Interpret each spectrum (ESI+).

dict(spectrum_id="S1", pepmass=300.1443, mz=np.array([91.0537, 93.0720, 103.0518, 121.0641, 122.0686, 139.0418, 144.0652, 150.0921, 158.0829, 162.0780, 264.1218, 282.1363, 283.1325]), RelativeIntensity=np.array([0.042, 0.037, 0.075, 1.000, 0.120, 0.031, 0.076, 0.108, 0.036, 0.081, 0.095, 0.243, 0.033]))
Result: Tentative composition C14H22NO6+. Another ion of the same compound would help confirm this. RT = 0.4 min.
Fragment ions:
  264.1218 C14H18NO4+ (2 H2O lost)
  144.0652 C6H10NO3+ (C8H12O3 lost)
  121.0641 C8H9O+ (C6H13NO5 lost)
  91.0537 C7H7+

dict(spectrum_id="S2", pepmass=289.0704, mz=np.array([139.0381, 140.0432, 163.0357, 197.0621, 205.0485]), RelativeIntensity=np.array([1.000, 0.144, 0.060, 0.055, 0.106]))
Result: The ion is C15H13O6+. RT = 1.5 min.
Fragment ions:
  205.0485 C11H9O4+ (C4H4O2 lost)
  139.0381 C7H7O3+ (C8H6O3 lost)
Candidates, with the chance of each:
  Epigallocatechin, Oc1cc(O)c2c(c1)OC(c1cc(O)c(O)c(O)c1)C(O)C2 as [M+H-H2O]+ 30%
  O=C1C=CC(C2Oc3cc(O)cc(O)c3CC2O)=CC1=O as [M+H]+ 4%
  not listed 66%

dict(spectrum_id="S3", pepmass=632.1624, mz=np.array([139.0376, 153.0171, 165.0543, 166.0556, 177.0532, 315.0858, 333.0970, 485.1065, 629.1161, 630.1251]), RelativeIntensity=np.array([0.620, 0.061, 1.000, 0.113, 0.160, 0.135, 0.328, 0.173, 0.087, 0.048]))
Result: Tentative formulas, best first: C29H30NO15+ 0.19. RT = 3.3 min

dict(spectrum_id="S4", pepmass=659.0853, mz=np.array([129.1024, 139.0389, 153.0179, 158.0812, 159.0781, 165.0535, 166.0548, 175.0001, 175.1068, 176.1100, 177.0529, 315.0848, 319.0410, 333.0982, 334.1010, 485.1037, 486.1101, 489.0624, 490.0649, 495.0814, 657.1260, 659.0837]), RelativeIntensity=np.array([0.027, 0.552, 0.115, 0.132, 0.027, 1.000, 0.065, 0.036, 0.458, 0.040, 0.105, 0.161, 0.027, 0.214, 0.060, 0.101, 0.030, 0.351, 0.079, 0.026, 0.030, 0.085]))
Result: Tentatively 1,2,6-Trigalloylglucose, O=C(OCC1OC(OC(=O)c2cc(O)c(O)c(O)c2)C(OC(=O)c2cc(O)c(O)c(O)c2)C(O)C1O)c1cc(O)c(O)c(O)c1 or a related isomer (C27H24O18, [M+Na]+). RT = 3.5 min.
Fragment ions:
  659.0837 C27H24NaO18+ (precursor)
  315.0848 C17H15O6+
  177.0529 C10H9O3+
  165.0535 C9H9O3+
  153.0179 C7H5O4+
  139.0389 C7H7O3+

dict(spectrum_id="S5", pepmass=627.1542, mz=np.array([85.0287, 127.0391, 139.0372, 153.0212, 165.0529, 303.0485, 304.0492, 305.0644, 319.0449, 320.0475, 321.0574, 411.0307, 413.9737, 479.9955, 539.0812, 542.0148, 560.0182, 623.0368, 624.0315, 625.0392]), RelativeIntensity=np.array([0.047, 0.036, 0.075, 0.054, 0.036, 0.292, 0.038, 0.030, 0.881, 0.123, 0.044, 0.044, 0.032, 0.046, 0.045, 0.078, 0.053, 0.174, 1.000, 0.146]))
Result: The ion is C27H31O17+. Some main peaks are unassigned, so the spectrum may be mixed. RT = 3.6 min

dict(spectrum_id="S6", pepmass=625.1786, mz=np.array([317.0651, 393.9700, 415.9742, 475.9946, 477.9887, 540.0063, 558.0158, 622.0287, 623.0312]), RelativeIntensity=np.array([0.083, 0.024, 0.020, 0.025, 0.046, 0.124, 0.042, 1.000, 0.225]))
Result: The ion is C28H33O16+. Some main peaks are unassigned, so the spectrum may be mixed. RT = 4.0 min

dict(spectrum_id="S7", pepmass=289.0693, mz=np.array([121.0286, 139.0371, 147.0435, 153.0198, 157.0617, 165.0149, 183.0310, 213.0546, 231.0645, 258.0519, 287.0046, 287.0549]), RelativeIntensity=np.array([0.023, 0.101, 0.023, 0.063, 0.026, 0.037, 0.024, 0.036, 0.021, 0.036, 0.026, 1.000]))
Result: Reads as calcium adduct ion (CaC9H17N2O6+). RT = 4.0 min

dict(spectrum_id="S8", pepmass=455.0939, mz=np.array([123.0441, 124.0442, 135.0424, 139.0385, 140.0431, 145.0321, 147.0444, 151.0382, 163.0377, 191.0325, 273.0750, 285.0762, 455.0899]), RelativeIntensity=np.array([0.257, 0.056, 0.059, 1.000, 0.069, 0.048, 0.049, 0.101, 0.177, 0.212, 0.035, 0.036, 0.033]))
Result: By mass alone: 139.0385 C7H7O3+, 123.0441 C7H7O2+. RT = 4.3 min

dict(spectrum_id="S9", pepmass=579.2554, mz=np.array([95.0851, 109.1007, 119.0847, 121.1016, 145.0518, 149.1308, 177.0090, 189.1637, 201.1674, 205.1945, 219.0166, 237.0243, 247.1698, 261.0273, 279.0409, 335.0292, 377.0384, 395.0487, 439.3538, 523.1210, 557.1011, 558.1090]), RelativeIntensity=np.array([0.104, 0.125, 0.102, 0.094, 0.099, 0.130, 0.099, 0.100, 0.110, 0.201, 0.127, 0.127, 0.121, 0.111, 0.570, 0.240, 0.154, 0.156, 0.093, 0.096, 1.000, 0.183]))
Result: By mass alone: 119.0847 C9H11+, 109.1007 C8H13+, 95.0851 C7H11+. RT = 5.1 min

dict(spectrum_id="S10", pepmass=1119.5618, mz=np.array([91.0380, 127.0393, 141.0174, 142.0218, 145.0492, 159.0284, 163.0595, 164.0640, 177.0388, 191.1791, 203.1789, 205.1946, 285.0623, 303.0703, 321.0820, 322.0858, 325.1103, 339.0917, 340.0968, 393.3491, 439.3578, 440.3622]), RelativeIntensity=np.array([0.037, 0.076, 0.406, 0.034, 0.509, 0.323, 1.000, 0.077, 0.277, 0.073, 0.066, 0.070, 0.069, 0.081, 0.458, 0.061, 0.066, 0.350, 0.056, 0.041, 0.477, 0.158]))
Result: C54H87O24+; most likely C54H86O24 as [M+H]+. No structure assigned. Class: Prenol lipids. RT = 5.1 min.
Fragment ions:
  393.3491 C29H45+
  339.0917 C12H19O11+
  325.1103 C12H21O10+
  303.0703 C12H15O9+
  205.1946 C15H25+
  203.1789 C15H23+
  191.1791 C14H23+
  177.0388 C6H9O6+
  163.0595 C6H11O5+
  159.0284 C6H7O5+
  145.0492 C6H9O4+
  141.0174 C6H5O4+
  127.0393 C6H7O3+
Candidates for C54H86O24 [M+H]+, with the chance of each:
  Calendulaglycoside A, CC1(C)CCC2(C(=O)OC3OC(CO)C(O)C(O)C3O)CCC3(C)C(=CCC4C5(C)CCC(OC6OC(C(=O)O)C(O)C(OC7OC(CO)C(O)C(O)C7O)C6OC6OC(CO)C(O)C(O)C6O)C(C)(C)C5CCC43C)C2C1 6%
  CC1(C)CCC2(C(=O)OC3OC(CO)C(O)C(O)C3O)CCC3(C)C(=CCC4C5(C)CCC(OC6OC(C(=O)O)C(OC7OC(CO)C(O)C(O)C7O)C(O)C6OC6OC(CO)C(O)C(O)C6O)C(C)(C)C5CCC43C)C2C1 4%
  Sandrosaponin IX, CC1(C)CCC2(C(=O)OC3OC(CO)C(O)C(O)C3O)CCC3(C)C(=CCC4C5(C)CCC(OC6OC(C(=O)O)C(O)C(O)C6OC6OC(CO)C(O)C(O)C6OC6OC(CO)C(O)C(O)C6O)C(C)(C)C5CCC43C)C2C1 3%
  not listed 87%

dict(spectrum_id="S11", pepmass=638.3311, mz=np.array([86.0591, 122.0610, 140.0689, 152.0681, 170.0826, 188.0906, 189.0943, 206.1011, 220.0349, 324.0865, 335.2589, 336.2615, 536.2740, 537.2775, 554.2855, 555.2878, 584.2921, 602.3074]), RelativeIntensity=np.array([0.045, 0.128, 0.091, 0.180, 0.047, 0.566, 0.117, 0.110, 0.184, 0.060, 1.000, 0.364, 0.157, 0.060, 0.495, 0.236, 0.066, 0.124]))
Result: Tentatively Hexosyl LPE 18:3, CCC=CCC=CCC=CCCCCCCCC(=O)OC(CO)COP(=O)(O)OCCNC1OC(CO)C(O)C(O)C1O or a related isomer (C29H52NO12P, [M+H]+). Class: Glycerophospholipids. RT = 6.3 min.
Fragment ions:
  602.3074 C29H49NO10P+ (2 H2O lost)
  554.2855 C28H45NO8P+ (CH8O4 lost)
  536.2740 C28H43NO7P+ (CH10O5 lost)
  335.2589 C24H33N+•
  324.0865 C18H14NO5+
  220.0349 C7H11NO5P+
  206.1011 C8H16NO5+
  188.0906 C8H14NO4+
  86.0591 C4H8NO+
Candidates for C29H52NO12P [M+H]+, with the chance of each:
  Hexosyl LPE 18:3, CCC=CCC=CCC=CCCCCCCCC(=O)OC(CO)COP(=O)(O)OCCNC1OC(CO)C(O)C(O)C1O 19%
  CCC=CCC=CCC=CCCCCCCCC(=O)OCC(O)COP(=O)(O)OCCNCC1(O)OCC(O)C(O)C1O (in silico) 7%
  CCC=CCC=CCC=CCCCCCCCC(=O)OC(CO)COP(=O)(O)OCCNCC1(O)OCC(O)C(O)C1O (in silico) 4%
  not listed 70%

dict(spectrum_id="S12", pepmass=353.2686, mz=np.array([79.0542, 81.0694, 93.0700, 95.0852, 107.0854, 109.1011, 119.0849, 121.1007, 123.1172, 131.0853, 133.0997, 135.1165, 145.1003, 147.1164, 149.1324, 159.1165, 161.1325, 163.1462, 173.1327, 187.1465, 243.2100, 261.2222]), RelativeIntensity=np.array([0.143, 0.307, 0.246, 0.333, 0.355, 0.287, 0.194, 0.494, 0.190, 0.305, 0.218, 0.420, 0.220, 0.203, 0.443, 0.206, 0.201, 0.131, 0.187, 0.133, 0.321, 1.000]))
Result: The ion is C21H37O4+. RT = 6.4 min.
Fragment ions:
  243.2100 C18H27+ (C3H10O4 lost)
  187.1465 C14H19+ (C7H18O4 lost)
  161.1325 C12H17+ (C9H20O4 lost)
  159.1165 C12H15+ (C9H22O4 lost)
  149.1324 C11H17+
  147.1164 C11H15+
  145.1003 C11H13+
  135.1165 C10H15+
  133.0997 C10H13+
  131.0853 C10H11+
  123.1172 C9H15+
  121.1007 C9H13+
  119.0849 C9H11+
  109.1011 C8H13+
  107.0854 C8H11+
  95.0852 C7H11+
  93.0700 C7H9+
  81.0694 C6H9+
  79.0542 C6H7+

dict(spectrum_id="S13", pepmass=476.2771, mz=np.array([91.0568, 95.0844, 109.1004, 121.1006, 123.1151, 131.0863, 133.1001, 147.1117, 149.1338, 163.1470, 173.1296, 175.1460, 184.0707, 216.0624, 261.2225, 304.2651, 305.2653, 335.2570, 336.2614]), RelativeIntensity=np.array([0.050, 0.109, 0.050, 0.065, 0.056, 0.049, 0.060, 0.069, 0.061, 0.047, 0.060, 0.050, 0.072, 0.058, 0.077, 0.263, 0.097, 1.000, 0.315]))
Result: Tentative composition C23H43NO7P+. Another ion of the same compound would help confirm this. RT = 6.5 min.
Fragment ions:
  335.2570 C21H35O3+ (C2H8NO4P lost)
  216.0624 C5H15NO6P+
  163.1470 C12H19+
  133.1001 C10H13+
  121.1006 C9H13+
  109.1004 C8H13+
  95.0844 C7H11+

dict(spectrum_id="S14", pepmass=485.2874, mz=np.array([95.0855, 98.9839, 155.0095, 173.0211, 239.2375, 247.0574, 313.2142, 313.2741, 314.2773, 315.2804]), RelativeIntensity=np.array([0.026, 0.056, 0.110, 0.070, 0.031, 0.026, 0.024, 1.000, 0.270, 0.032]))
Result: The ion is C22H46O9P+. A better scan would help confirm this. RT = 7.1 min

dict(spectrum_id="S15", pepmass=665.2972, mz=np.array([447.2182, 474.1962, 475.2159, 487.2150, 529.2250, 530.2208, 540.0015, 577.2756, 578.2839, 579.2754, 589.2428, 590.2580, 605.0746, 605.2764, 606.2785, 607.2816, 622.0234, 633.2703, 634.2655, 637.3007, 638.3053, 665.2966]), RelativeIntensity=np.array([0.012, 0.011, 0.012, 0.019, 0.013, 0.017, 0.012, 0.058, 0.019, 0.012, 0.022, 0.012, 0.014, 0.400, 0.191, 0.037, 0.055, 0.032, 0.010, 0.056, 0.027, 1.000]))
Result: Neutral losses: CO to 637.3007, C2H4O2 to 605.2764. RT = 8.4 min

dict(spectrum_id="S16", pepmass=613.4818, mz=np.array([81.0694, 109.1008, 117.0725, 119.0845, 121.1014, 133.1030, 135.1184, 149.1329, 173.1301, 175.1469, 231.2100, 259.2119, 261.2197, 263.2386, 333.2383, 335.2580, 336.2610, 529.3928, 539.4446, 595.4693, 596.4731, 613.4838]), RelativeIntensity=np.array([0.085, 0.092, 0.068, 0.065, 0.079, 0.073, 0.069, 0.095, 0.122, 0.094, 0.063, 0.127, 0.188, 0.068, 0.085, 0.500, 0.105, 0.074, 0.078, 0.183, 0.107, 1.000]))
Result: Neutral losses: H2O to 595.4693. By mass alone: 121.1014 C9H13+, 119.0845 C9H11+, 109.1008 C8H13+, 81.0694 C6H9+. RT = 10.2 min

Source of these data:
Source given for the study: food fermentation metagenome
Mass spectrometer: maXis
Run details: material: plant; extract: ethanol; method: C18 RP-UHPLC, positive mode, maXis Impact; food item: vanilla peach apricot
Project: GFOP - Food - Plate6 chocolate tea egg
